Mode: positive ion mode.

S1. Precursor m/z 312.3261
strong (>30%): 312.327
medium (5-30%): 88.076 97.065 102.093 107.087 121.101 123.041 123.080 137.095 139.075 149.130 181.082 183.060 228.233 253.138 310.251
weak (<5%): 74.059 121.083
Ion formula probably C20H42NO+. The call may need more than this one scan. Retention 6.8 min.

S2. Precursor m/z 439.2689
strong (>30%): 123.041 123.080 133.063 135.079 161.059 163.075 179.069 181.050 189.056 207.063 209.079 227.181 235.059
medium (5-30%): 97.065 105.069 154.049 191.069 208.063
Fragments with one fitting formula: 154.049 C7H8NO3+, 105.069 C8H9+. Retention 6.4 min.

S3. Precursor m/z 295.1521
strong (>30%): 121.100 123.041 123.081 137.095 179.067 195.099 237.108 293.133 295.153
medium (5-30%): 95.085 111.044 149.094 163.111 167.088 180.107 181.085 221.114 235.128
Mass differences fit C6H10O4 to 149.094. Fragments with one fitting formula: 111.044 C6H7O2+, 95.085 C7H11+. Retention 6.5 min.

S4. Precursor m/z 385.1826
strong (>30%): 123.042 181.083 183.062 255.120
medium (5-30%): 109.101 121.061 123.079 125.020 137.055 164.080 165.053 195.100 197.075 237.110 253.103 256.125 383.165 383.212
Fragments with one fitting formula: 109.101 C8H13+. Retention 6.7 min.

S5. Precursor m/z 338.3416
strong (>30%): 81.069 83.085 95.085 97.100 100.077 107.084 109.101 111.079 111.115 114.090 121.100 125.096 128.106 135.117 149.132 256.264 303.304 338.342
C22H44NO+; most likely C22H43NO as [M+H]+. No structure assigned. Class: Fatty Acyls. Confidence 0.95. Retention 6.9 min.
Fragment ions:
- m/z 81.069 C6H9+
- m/z 83.085 C6H11+
- m/z 95.085 C7H11+
- m/z 97.100 C7H13+
- m/z 109.101 C8H13+
- m/z 111.079 C7H11O+
- m/z 121.100 C9H13+
- m/z 125.096 C8H13O+
- m/z 128.106 C7H14NO+
- m/z 135.117 C10H15+
- m/z 149.132 C11H17+
- m/z 303.304 C22H39+ (loss of H2O + NH3)
- m/z 338.342 precursor

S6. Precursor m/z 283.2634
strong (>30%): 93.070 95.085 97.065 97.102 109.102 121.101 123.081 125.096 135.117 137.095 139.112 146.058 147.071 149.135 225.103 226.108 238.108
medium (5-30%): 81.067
Ion formula C18H35O2+; adduct and structure open. Much of the strong signal is not assigned to this ion. Retention 6.3 min.

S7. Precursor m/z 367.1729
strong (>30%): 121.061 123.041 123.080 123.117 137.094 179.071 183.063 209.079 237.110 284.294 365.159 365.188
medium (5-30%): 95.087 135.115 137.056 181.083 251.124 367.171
Ion formula probably C19H27O7+. A better scan would help confirm this. Retention 6.3 min.

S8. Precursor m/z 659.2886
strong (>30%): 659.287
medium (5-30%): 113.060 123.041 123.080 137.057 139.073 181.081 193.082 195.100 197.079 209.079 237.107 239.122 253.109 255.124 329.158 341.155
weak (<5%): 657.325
No annotation. Retention 6.1 min.

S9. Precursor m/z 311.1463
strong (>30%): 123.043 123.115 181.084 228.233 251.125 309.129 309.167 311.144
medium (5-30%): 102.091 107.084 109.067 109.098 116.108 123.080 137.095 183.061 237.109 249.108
Ion formula probably C14H24NaO6+. Confidence 0.83. Retention 6.9 min.
Fragment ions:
- m/z 137.095 C9H13O+
- m/z 181.084 C8H14NaO3+
- m/z 237.109 C11H18NaO4+ (loss of C3H6O2)
- m/z 251.125 C12H20NaO4+ (loss of C2H4O2)
- m/z 311.144 precursor

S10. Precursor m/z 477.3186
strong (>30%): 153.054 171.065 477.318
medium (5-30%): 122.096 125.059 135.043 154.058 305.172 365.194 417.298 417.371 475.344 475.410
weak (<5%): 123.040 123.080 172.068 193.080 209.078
C26H46NaO6+; most likely C26H46O6 as [M+Na]+. No structure assigned. Confidence 0.87. Retention 6.7 min.
Fragment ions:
- m/z 125.059 C7H9O2+
- m/z 135.043 C8H7O2+
- m/z 153.054 C8H9O3+
- m/z 171.065 C8H11O4+
- m/z 209.078 C9H14NaO4+
- m/z 305.172 C16H26NaO4+
- m/z 417.298 C26H41O4+ (loss of H5NaO2)
- m/z 477.318 precursor
Structure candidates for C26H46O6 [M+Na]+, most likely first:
- CCCCC(CC)COC(=O)C1CCC(OC(C)=O)CC1C(=O)OCC(CC)CCCC (in silico) 6%
- CCCCC(CC)COC(=O)C1CC(OC(C)=O)CC(C(=O)OCC(CC)CCCC)C1 (in silico) 4%
- other 90%

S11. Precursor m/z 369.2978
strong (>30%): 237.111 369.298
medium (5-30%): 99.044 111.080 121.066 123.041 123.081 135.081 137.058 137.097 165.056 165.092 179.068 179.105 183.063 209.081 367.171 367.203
Fragments with one fitting formula: 111.080 C7H11O+, 99.044 C5H7O2+. Retention 6.1 min.

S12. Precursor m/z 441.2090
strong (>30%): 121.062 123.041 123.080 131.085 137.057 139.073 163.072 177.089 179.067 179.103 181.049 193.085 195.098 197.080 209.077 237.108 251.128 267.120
C20H34NaO9+; most likely C20H34O9 as [M+Na]+. No structure assigned. A better scan would help confirm this. Confidence 0.81. Retention 6.6 min.
Fragment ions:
- m/z 121.062 C6H10NaO+
- m/z 131.085 C10H11+
- m/z 137.057 C6H10NaO2+
- m/z 139.073 C6H12NaO2+
- m/z 163.072 C8H12NaO2+
- m/z 179.067 C8H12NaO3+
- m/z 179.103 C9H16NaO2+
- m/z 181.049 C9H9O4+
- m/z 193.085 C11H13O3+
- m/z 195.098 C9H16NaO3+
- m/z 197.080 C10H13O4+
- m/z 209.077 C9H14NaO4+
- m/z 237.108 C11H18NaO4+
- m/z 267.120 C12H20NaO5+

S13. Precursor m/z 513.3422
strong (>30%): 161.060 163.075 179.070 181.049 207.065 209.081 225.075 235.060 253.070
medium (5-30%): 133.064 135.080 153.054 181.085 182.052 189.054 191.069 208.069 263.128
C28H49O8+; most likely C28H48O8 as [M+H]+. No structure assigned. Confidence 0.86. Retention 6.4 min.
Fragment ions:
- m/z 133.064 C9H9O+
- m/z 135.080 C9H11O+
- m/z 153.054 C8H9O3+
- m/z 161.060 C10H9O2+
- m/z 163.075 C10H11O2+
- m/z 179.070 C10H11O3+
- m/z 181.049 C9H9O4+
- m/z 181.085 C10H13O3+
- m/z 189.054 C11H9O3+
- m/z 191.069 C11H11O3+
- m/z 207.065 C11H11O4+
- m/z 209.081 C11H13O4+
- m/z 225.075 C11H13O5+
- m/z 235.060 C12H11O5+
- m/z 253.070 C12H13O6+

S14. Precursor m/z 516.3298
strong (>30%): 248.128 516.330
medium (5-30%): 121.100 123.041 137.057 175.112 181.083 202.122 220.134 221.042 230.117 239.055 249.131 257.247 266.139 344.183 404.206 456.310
C28H47NNaO6+; most likely C28H47NO6 as [M+Na]+. No structure assigned. Confidence 0.88. Retention 6.3 min.
Fragment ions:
- m/z 121.100 C9H13+
- m/z 137.057 C6H10NaO2+
- m/z 175.112 C12H15O+
- m/z 181.083 C8H14NaO3+
- m/z 202.122 C13H16NO+
- m/z 230.117 C14H16NO2+
- m/z 239.055 C11H11O6+
- m/z 248.128 C14H18NO3+
- m/z 257.247 C16H33O2+
- m/z 344.183 C18H27NNaO4+
- m/z 456.310 C28H42NO4+ (loss of H5NaO2)
- m/z 516.330 precursor

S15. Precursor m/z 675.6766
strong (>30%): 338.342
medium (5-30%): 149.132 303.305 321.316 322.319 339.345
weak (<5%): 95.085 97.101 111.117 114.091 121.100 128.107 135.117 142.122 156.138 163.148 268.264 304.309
Ion formula C44H87N2O2+; adduct and structure open. Retention 6.8 min.

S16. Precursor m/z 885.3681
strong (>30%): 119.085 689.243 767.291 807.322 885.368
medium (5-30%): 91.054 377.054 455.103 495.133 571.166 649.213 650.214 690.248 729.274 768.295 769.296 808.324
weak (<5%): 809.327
Tentatively CC(C)(c1ccccc1)c1ccc(OP2(=O)OCC3(CO2)COP(=O)(Oc2ccc(C(C)(C)c4ccccc4)cc2C(C)(C)c2ccccc2)OC3)c(C(C)(C)c2ccccc2)c1 (C53H58O8P2, [M+H]+). Confidence 0.55. Retention 6.6 min.
Fragment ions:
- m/z 91.054 C7H7+
- m/z 119.085 C9H11+
- m/z 377.054 C14H19O8P2+
- m/z 571.166 C36H28O5P+
- m/z 649.213 C42H34O5P+
- m/z 729.274 C41H47O8P2+
- m/z 767.291 C51H44O5P+
- m/z 807.322 C47H53O8P2+ (loss of C6H6)
- m/z 885.368 precursor
Structure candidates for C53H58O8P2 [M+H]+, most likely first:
- CC(C)(c1ccccc1)c1ccc(OP2(=O)OCC3(CO2)COP(=O)(Oc2ccc(C(C)(C)c4ccccc4)cc2C(C)(C)c2ccccc2)OC3)c(C(C)(C)c2ccccc2)c1 55%
- other 45%

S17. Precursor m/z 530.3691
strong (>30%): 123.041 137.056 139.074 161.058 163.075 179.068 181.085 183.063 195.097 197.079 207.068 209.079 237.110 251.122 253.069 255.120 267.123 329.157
Ion formula probably C28H52NO8+. A better scan would help confirm this. Retention 6.4 min.

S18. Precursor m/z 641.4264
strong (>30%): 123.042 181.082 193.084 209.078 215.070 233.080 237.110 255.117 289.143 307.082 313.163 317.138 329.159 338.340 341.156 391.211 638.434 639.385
Ion formula probably C35H61O10+. Another ion of the same compound would help confirm this. Retention 6.8 min.

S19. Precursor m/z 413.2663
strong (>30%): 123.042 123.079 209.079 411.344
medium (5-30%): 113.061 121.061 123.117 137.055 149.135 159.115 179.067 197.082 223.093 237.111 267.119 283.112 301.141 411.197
Ion formula probably C24H38NaO4+. Retention 6.8 min.

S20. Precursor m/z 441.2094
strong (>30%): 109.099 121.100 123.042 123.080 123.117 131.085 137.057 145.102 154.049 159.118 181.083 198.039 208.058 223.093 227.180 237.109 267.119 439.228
C20H34NaO9+; most likely C20H34O9 as [M+Na]+. No structure assigned. A better scan would help confirm this. Confidence 0.81. Retention 6.2 min.
Fragment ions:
- m/z 123.117 C9H15+
- m/z 131.085 C10H11+
- m/z 137.057 C6H10NaO2+
- m/z 181.083 C8H14NaO3+
- m/z 223.093 C10H16NaO4+
- m/z 227.180 C17H23+
- m/z 237.109 C11H18NaO4+
- m/z 267.119 C12H20NaO5+

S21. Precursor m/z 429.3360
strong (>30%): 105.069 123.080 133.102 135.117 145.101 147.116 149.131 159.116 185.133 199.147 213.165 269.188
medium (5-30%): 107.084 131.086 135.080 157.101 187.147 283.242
C28H45O3+; most likely C28H44O3 as [M+H]+. No structure assigned. Class: Steroids and steroid derivatives. Confidence 0.72. Retention 6.1 min.
Fragment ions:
- m/z 105.069 C8H9+
- m/z 107.084 C8H11+
- m/z 131.086 C10H11+
- m/z 135.080 C9H11O+
- m/z 135.117 C10H15+
- m/z 145.101 C11H13+
- m/z 147.116 C11H15+
- m/z 157.101 C12H13+
- m/z 159.116 C12H15+
- m/z 187.147 C14H19+
- m/z 199.147 C15H19+
- m/z 269.188 C19H25O+

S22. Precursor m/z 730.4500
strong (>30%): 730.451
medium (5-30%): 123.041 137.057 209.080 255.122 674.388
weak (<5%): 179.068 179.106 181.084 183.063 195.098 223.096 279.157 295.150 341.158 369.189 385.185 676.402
Candidate ion formulas, none certain: C39H65NNaO10+, score 0.17. Retention 6.7 min.

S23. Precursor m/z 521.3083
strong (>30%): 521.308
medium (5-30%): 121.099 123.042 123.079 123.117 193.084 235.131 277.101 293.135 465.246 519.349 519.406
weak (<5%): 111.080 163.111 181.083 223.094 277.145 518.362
Ion formula probably C27H46NaO8+. Confidence 0.57. Retention 6.3 min.
Fragment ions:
- m/z 111.080 C7H11O+
- m/z 123.117 C9H15+
- m/z 163.111 C11H15O+
- m/z 181.083 C8H14NaO3+
- m/z 193.084 C11H13O3+
- m/z 223.094 C10H16NaO4+
- m/z 235.131 C12H20NaO3+
- m/z 293.135 C14H22NaO5+
- m/z 465.246 C23H38NaO8+ (loss of C4H8)
- m/z 521.308 precursor

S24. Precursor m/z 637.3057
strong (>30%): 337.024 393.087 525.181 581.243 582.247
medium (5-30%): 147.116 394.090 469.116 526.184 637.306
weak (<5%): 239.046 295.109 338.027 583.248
Ion formula probably C33H51O8P2+. Confidence 0.58. Retention 6.1 min.
Fragment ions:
- m/z 147.116 C11H15+
- m/z 239.046 C11H12O4P+
- m/z 337.024 C18H10O5P+
- m/z 393.087 C15H23O8P2+
- m/z 469.116 C21H27O8P2+
- m/z 525.181 C25H35O8P2+
- m/z 581.243 C29H43O8P2+ (loss of C4H8)
- m/z 637.306 precursor
Structure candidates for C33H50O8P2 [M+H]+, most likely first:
- CC(C)(C)c1ccc(OP2(=O)OCC3(CO2)COP(=O)(Oc2ccc(C(C)(C)C)cc2C(C)(C)C)OC3)c(C(C)(C)C)c1 47%
- other 53%

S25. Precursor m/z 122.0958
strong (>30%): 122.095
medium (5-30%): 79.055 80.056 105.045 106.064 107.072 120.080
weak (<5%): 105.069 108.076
C8H12N+; most likely C8H11N as [M+H]+. No structure assigned. Class: Pyridines and derivatives. A better scan would help confirm this. Confidence 0.85. Retention 6.2 min.
Fragment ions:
- m/z 79.055 C6H7+ (loss of C2H5N)
- m/z 105.069 C8H9+ (loss of NH3)
- m/z 106.064 C7H8N+ (loss of CH4)
- m/z 107.072 C7H9N+•
- m/z 122.095 precursor
Structure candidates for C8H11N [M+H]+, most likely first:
- 2,4,6-Trimethylpyridine, Cc1cc(C)nc(C)c1 31%
- 2,3,6-trimethylpyridine, Cc1ccc(C)c(C)n1 3%
- other 66%

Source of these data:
Organism: Acrophialophora levis
MS platform: impact HD
Preparation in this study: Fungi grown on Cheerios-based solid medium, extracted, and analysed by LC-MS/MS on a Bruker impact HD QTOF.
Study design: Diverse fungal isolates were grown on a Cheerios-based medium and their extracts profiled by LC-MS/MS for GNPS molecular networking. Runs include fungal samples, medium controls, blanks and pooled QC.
Medium: Cheerios-based medium
Material: fungal culture extract
Data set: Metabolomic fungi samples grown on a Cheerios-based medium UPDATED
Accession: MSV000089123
